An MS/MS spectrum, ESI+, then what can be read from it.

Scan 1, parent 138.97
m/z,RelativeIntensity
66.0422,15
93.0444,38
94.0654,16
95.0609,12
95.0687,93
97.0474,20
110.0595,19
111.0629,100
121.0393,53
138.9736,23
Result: No confident formula. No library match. Retention 10.1 min.

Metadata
Organism or sample type: Homo sapiens
MS platform: Q Exactive
Sample metadata: material: urine; extract: chloroform/methanol/water (1:3:1); clinical group: resistant hypertension patients; smoking: Smoker; method: pHILIC, Q Exactive, positive mode MS/MS
Data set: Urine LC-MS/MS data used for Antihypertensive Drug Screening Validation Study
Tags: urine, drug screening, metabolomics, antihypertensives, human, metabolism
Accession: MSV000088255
